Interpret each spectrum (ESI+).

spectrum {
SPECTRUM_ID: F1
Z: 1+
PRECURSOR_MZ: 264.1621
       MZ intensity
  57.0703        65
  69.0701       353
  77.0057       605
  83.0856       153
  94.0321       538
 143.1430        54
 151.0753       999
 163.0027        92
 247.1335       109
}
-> Formula candidates: C12H26NO3S+ 0.50. Assuming C12H26NO3S+: fragments: 143.1430 C9H19O+, 94.0321 C2H8NOS+, 83.0856 C6H11+, 77.0057 C2H5OS+, 69.0701 C5H9+, 57.0703 C4H9+. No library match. tR 207 s.

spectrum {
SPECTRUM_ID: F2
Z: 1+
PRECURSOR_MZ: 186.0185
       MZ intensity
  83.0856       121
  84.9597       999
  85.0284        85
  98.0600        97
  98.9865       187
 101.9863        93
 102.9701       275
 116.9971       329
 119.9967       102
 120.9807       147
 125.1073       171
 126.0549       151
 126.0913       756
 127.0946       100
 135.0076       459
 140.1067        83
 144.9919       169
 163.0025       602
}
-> Formula: undetermined. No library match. tR 210 s.

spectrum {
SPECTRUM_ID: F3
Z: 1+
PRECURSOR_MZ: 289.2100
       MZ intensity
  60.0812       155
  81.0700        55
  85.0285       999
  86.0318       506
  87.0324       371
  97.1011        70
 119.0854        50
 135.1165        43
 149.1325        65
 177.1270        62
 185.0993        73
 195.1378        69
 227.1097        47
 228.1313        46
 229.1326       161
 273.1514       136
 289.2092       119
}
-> By mass alone: 85.0285 C4H5O2+, 81.0700 C6H9+, 60.0812 C3H10N+. Possible markers: 85.0285 (the acylcarnitine marker). Formula: undetermined. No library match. tR 203 s.

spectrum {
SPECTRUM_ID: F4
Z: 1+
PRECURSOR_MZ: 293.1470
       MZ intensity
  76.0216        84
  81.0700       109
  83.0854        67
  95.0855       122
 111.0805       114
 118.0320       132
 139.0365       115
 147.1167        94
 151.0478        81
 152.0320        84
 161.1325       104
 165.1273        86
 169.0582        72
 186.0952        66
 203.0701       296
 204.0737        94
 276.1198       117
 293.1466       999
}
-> Best ion formula, uncertain: C13H22N2NaO4+. tR 208 s.
Annotated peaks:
293.1466: precursor
276.1198: C13H19NNaO4+ (NH3 lost)
169.0582: C5H10N2NaO3+
165.1273: C11H17O+
161.1325: C12H17+
152.0320: C5H7NNaO3+
151.0478: C5H8N2NaO2+
147.1167: C11H15+
139.0365: C5H8NaO3+
111.0805: C7H11O+
95.0855: C7H11+
83.0854: C6H11+
81.0700: C6H9+

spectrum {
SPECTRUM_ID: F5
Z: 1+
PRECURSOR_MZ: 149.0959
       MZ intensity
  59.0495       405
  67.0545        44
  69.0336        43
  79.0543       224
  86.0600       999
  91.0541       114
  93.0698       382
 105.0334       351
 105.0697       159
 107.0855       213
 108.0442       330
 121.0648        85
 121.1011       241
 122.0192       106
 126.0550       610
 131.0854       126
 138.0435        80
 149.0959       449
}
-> The ion is C10H13O+. tR 205 s.
Annotated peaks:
149.0959: precursor
131.0854: C10H11+ (H2O lost)
121.1011: C9H13+ (CO lost)
121.0648: C8H9O+ (C2H4 lost)
107.0855: C8H11+ (C2H2O lost)
105.0697: C8H9+ (C2H4O lost)
105.0334: C7H5O+ (C3H8 lost)
93.0698: C7H9+ (C3H4O lost)
91.0541: C7H7+ (C3H6O lost)
79.0543: C6H7+ (C4H6O lost)
69.0336: C4H5O+ (C6H8 lost)
67.0545: C5H7+ (C5H6O lost)
59.0495: C3H7O+ (C7H6 lost)

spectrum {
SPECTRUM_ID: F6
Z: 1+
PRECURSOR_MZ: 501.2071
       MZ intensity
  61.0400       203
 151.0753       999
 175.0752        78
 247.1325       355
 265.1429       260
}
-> Formula candidates: C22H33N2O11+ 0.54. Assuming C22H33N2O11+: main product ions: 265.1429 C15H21O4+, 247.1325 C15H19O3+, 175.0752 C11H11O2+, 151.0753 C9H11O2+. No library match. tR 209 s.

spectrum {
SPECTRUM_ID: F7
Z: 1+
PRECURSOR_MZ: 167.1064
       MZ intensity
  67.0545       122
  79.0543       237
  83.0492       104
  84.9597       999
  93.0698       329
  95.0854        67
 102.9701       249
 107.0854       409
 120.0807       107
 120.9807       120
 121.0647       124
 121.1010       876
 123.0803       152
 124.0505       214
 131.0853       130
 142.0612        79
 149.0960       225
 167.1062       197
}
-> Mass differences fit H2O to 149.0960, 2 H2O to 131.0853, CH2O2 to 121.1010, C2H4O2 to 107.0854. By mass alone: 149.0960 C10H13O+, 124.0505 C5H6N3O+, 123.0803 C8H11O+, 121.1010 C9H13+, 121.0647 C8H9O+, 120.0807 C8H10N+, 107.0854 C8H11+, 95.0854 C7H11+, 93.0698 C7H9+, 83.0492 C5H7O+, 79.0543 C6H7+, 67.0545 C5H7+. Formula: undetermined. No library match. tR 204 s.

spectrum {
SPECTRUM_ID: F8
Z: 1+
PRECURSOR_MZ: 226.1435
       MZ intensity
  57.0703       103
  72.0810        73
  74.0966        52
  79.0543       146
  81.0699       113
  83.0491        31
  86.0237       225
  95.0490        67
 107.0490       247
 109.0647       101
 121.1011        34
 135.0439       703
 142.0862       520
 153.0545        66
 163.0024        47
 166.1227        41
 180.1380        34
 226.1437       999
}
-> The ion is C12H20NO3+. tR 206 s.
Annotated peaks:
226.1437: precursor
180.1380: C11H18NO+ (CH2O2 lost)
166.1227: C10H16NO+ (C2H4O2 lost)
153.0545: C8H9O3+ (C4H11N lost)
142.0862: C7H12NO2+ (C5H8O lost)
121.1011: C9H13+
109.0647: C7H9O+
107.0490: C7H7O+
95.0490: C6H7O+
86.0237: C3H4NO2+
83.0491: C5H7O+
81.0699: C6H9+
79.0543: C6H7+
74.0966: C4H12N+
72.0810: C4H10N+
57.0703: C4H9+

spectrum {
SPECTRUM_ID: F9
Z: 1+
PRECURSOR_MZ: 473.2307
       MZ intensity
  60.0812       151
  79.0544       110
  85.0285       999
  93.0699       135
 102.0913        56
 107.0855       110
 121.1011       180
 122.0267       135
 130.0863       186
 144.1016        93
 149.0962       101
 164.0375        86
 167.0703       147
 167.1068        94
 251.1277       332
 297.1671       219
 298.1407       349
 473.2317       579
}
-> Best ion formula, uncertain: C22H37N2O7S+. tR 210 s.
Annotated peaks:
473.2317: precursor
298.1407: C15H22O6+•
297.1671: C20H25S+
251.1277: C14H19O4+
167.1068: C10H15O2+
167.0703: C9H11O3+
164.0375: C5H10NO3S+
149.0962: C10H13O+
144.1016: C7H14NO2+
130.0863: C6H12NO2+
122.0267: C3H8NO2S+
121.1011: C9H13+
107.0855: C8H11+
102.0913: C5H12NO+
93.0699: C7H9+
85.0285: C4H5O2+
79.0544: C6H7+
60.0812: C3H10N+
Ranked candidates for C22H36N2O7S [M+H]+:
13% CCC=CCC=CC(CC(=O)OC(CC(=O)[O-])C[N+](C)(C)C)SCC(NC(C)=O)C(=O)O (in silico)
87% not listed

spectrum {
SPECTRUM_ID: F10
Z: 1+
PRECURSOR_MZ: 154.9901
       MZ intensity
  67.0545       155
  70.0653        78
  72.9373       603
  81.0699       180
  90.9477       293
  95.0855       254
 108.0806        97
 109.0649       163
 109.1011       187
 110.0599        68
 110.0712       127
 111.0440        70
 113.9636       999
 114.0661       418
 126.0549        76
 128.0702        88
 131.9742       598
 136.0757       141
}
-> Likely iron adduct ion: FeC4H7N2O+. tR 210 s.

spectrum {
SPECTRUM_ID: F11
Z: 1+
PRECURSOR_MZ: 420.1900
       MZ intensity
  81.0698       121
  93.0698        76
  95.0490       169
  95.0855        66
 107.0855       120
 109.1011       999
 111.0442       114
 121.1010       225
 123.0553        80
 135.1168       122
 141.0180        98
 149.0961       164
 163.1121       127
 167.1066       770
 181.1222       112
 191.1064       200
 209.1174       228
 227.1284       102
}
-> By mass alone: 163.1121 C11H15O+, 149.0961 C10H13O+, 135.1168 C10H15+, 123.0553 C6H7N2O+, 121.1010 C9H13+, 111.0442 C6H7O2+, 109.1011 C8H13+, 107.0855 C8H11+, 95.0855 C7H11+, 95.0490 C6H7O+, 93.0698 C7H9+, 81.0698 C6H9+. Formula: undetermined. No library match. tR 211 s.

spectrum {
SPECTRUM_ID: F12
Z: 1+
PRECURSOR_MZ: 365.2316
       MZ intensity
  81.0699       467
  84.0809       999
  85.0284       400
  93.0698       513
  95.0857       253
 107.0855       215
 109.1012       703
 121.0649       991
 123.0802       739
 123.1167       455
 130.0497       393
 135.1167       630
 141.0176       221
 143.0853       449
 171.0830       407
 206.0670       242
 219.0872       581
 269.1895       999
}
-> By mass alone: 143.0853 C11H11+, 135.1167 C10H15+, 130.0497 C5H8NO3+, 123.1167 C9H15+, 123.0802 C8H11O+, 121.0649 C8H9O+, 109.1012 C8H13+, 107.0855 C8H11+, 95.0857 C7H11+, 93.0698 C7H9+, 85.0284 C4H5O2+, 84.0809 C5H10N+, 81.0699 C6H9+. Possible markers: 84.0809 (lysine or pipecolate immonium). Formula: undetermined. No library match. tR 213 s.

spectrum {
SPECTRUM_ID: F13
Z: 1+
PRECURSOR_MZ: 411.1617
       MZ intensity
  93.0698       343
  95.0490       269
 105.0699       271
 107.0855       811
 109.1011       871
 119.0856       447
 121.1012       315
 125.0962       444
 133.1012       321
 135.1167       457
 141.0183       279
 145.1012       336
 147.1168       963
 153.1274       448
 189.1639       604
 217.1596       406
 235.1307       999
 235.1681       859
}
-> Likely formula C18H28O9 ([M+Na]+, ion C18H28NaO9+). tR 213 s.
Annotated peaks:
235.1307: C12H20NaO3+
217.1596: C15H21O+
189.1639: C14H21+
153.1274: C10H17O+
147.1168: C11H15+
145.1012: C11H13+
141.0183: C6H5O4+
135.1167: C10H15+
133.1012: C10H13+
125.0962: C8H13O+
121.1012: C9H13+
119.0856: C9H11+
109.1011: C8H13+
107.0855: C8H11+
105.0699: C8H9+
95.0490: C6H7O+
93.0698: C7H9+

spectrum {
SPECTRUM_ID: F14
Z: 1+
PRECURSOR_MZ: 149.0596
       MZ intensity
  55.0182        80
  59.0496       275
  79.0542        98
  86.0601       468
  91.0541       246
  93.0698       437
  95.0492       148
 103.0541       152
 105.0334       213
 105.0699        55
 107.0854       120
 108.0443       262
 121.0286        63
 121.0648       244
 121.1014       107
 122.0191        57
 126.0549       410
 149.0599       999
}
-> The ion is C9H9O2+. tR 212 s.
Annotated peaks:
149.0599: precursor
121.0648: C8H9O+ (CO lost)
121.0286: C7H5O2+ (C2H4 lost)
105.0699: C8H9+ (CO2 lost)
105.0334: C7H5O+ (C2H4O lost)
103.0541: C8H7+ (CH2O2 lost)
95.0492: C6H7O+ (C3H2O lost)
93.0698: C7H9+ (C2O2 lost)
91.0541: C7H7+ (C2H2O2 lost)
79.0542: C6H7+ (C3H2O2 lost)
55.0182: C3H3O+ (C6H6O lost)

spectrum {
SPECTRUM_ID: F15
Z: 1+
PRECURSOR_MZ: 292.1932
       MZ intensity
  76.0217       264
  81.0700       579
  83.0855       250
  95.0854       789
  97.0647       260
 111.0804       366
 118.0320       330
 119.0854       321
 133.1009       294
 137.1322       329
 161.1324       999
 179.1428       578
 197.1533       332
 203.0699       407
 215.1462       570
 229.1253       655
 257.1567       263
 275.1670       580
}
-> The ion is C14H30NO3S+. This scan alone may not settle the call. tR 209 s.
Annotated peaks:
275.1670: C14H27O3S+ (NH3 lost)
257.1567: C14H25O2S+ (H2O + NH3 lost)
229.1253: C12H21O2S+ (C2H9NO lost)
215.1462: C12H23OS+ (C2H7NO2 lost)
197.1533: C12H21O2+ (C2H9NOS lost)
179.1428: C12H19O+
161.1324: C12H17+
137.1322: C10H17+
133.1009: C10H13+
119.0854: C9H11+
111.0804: C7H11O+
97.0647: C6H9O+
95.0854: C7H11+
83.0855: C6H11+
81.0700: C6H9+

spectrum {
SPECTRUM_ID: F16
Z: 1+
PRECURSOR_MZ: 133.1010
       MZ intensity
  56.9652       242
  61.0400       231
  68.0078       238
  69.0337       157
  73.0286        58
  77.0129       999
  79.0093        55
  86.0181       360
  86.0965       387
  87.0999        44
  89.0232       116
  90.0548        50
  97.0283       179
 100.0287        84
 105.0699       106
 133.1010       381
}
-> Mass differences fit C2H4 to 105.0699. By mass alone: 105.0699 C8H9+. Formula: undetermined. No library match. tR 212 s.

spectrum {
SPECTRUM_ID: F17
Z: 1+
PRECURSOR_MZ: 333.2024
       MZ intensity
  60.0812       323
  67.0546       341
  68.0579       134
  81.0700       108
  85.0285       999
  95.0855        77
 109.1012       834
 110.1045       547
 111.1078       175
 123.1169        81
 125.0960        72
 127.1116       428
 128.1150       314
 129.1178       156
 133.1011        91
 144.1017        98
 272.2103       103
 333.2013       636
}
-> Best ion formula, uncertain: C15H29N2O6+. tR 212 s.
Annotated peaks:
333.2013: precursor
144.1017: C7H14NO2+
133.1011: C10H13+
127.1116: C8H15O+
125.0960: C8H13O+
123.1169: C9H15+
109.1012: C8H13+
95.0855: C7H11+
85.0285: C4H5O2+
81.0700: C6H9+
67.0546: C5H7+
60.0812: C3H10N+

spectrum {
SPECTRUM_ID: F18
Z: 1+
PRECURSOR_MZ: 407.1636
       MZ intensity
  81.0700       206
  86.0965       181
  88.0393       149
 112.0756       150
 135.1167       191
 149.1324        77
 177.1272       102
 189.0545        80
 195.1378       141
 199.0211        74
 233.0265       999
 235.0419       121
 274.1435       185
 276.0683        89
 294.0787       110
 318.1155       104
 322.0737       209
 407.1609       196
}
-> Likely formula C20H26N2O5S ([M+H]+, ion C20H27N2O5S+). This scan alone may not settle the call. tR 211 s.
Annotated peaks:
407.1609: precursor
322.0737: C15H16NO5S+ (C5H11N lost)
318.1155: C17H20NO3S+ (C3H7NO2 lost)
294.0787: C14H16NO4S+
276.0683: C14H14NO3S+
274.1435: C16H20NO3+
235.0419: C12H11O3S+
233.0265: C12H9O3S+
199.0211: C12H7OS+
195.1378: C12H19O2+
189.0545: C11H9O3+
177.1272: C12H17O+
149.1324: C11H17+
135.1167: C10H15+
112.0756: C6H10NO+
88.0393: C3H6NO2+
86.0965: C5H12N+
81.0700: C6H9+

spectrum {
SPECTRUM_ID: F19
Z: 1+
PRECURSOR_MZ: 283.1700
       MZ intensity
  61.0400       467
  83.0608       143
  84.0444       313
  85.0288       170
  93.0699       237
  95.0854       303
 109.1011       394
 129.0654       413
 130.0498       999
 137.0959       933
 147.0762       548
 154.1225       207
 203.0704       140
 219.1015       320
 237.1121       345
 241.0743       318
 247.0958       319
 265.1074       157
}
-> By mass alone: 137.0959 C9H13O+, 109.1011 C8H13+, 95.0854 C7H11+, 93.0699 C7H9+, 85.0288 C4H5O2+, 83.0608 C4H7N2+. Formula: undetermined. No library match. tR 203 s.

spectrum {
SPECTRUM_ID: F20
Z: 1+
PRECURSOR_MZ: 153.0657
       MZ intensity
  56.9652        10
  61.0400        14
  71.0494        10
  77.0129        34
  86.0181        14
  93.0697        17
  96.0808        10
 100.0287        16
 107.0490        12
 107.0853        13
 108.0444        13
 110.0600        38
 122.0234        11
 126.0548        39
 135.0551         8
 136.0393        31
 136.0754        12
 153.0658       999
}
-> Likely N1-Methyl-2-pyridone-5-carboxamide, Cn1cc(C(N)=O)ccc1=O (C7H8N2O2, [M+H]+). tR 204 s.
Annotated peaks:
153.0658: precursor
136.0393: C7H6NO2+ (NH3 lost)
135.0551: C7H7N2O+ (H2O lost)
126.0548: C6H8NO2+ (HCN lost)
122.0234: C6H4NO2+ (CH5N lost)
110.0600: C6H8NO+ (HNCO lost)
108.0444: C6H6NO+ (CH3NO lost)
77.0129: C4HN2+ (C3H8O2 lost)
71.0494: C4H7O+ (C3H2N2O lost)
Ranked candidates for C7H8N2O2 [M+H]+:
84% N1-Methyl-2-pyridone-5-carboxamide, Cn1cc(C(N)=O)ccc1=O
16% not listed

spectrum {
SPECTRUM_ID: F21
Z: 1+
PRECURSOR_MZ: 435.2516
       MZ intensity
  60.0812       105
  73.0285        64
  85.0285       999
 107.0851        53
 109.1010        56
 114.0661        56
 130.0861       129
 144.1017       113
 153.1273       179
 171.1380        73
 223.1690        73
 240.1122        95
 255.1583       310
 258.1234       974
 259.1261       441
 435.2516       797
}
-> By mass alone: 171.1380 C10H19O2+, 153.1273 C10H17O+, 144.1017 C7H14NO2+, 130.0861 C6H12NO2+, 114.0661 C4H8N3O+, 109.1010 C8H13+, 107.0851 C8H11+, 85.0285 C4H5O2+, 73.0285 C3H5O2+, 60.0812 C3H10N+. Possible markers: 85.0285 (the acylcarnitine marker). Formula: undetermined. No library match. tR 204 s.

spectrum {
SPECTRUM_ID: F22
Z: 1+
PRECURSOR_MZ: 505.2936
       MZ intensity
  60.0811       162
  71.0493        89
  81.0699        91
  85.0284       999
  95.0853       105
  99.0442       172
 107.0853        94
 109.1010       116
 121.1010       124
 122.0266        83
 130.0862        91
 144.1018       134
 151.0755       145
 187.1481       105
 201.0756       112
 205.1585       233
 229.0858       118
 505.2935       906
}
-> By mass alone: 144.1018 C7H14NO2+, 130.0862 C6H12NO2+, 121.1010 C9H13+, 109.1010 C8H13+, 107.0853 C8H11+, 99.0442 C5H7O2+, 95.0853 C7H11+, 85.0284 C4H5O2+, 81.0699 C6H9+, 71.0493 C4H7O+, 60.0811 C3H10N+. Possible markers: 85.0284 (the acylcarnitine marker). Formula candidates: C24H45N2O7S+ 0.28. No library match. tR 209 s.

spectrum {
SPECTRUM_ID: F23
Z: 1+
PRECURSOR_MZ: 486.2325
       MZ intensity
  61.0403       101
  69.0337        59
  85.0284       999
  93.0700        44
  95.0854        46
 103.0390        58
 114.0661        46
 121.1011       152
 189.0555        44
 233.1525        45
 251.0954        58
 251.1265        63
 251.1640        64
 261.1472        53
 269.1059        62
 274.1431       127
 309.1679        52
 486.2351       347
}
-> Best ion formula, uncertain: C21H37NNaO10+. Another ion of the same compound would help confirm this. tR 210 s.
Annotated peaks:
486.2351: precursor
309.1679: C15H26NaO5+
261.1472: C14H22NaO3+
251.1640: C15H23O3+
189.0555: C11H9O3+
121.1011: C9H13+
103.0390: C4H7O3+
95.0854: C7H11+
93.0700: C7H9+
85.0284: C4H5O2+
69.0337: C4H5O+

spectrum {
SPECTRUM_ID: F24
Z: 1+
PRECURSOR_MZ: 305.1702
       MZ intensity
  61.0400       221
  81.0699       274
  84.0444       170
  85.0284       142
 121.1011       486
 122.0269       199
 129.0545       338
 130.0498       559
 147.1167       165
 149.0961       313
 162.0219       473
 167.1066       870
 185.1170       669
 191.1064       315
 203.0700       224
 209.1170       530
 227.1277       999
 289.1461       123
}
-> Formula candidates: C13H25N2O6+ 0.52. Top candidate: [M+H]+ of C13H24N2O6. Assuming C13H25N2O6+: assigned ions: 227.1277 C12H19O4+, 209.1170 C12H17O3+, 191.1064 C12H15O2+, 185.1170 C10H17O3+, 167.1066 C10H15O2+, 149.0961 C10H13O+, 147.1167 C11H15+, 130.0498 C5H8NO3+, 129.0545 C6H9O3+, 121.1011 C9H13+, 85.0284 C4H5O2+, 84.0444 C4H6NO+, 81.0699 C6H9+. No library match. tR 204 s.

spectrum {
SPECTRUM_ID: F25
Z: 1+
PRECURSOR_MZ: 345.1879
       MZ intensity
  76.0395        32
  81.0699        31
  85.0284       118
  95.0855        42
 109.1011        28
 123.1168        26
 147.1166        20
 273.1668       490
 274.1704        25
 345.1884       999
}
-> Likely formula C15H30O7 ([M+Na]+, ion C15H30NaO7+). Class: Organooxygen compounds. Another ion of the same compound would help confirm this. tR 206 s.
Annotated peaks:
345.1884: precursor
273.1668: C12H26NaO5+ (C3H4O2 lost)
147.1166: C11H15+
123.1168: C9H15+
109.1011: C8H13+
95.0855: C7H11+
85.0284: C4H5O2+
81.0699: C6H9+

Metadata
Species: Homo sapiens
MS platform: Q Exactive
Preparation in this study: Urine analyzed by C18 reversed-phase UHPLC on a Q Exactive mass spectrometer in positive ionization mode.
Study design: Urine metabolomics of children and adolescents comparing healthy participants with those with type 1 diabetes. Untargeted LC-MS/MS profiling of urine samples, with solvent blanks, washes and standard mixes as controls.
Material: urine
Clinical group: type 1 diabetes
Method: C18 RP-UHPLC positive mode, Q Exactive
Dataset: SEED Grants - - Urine
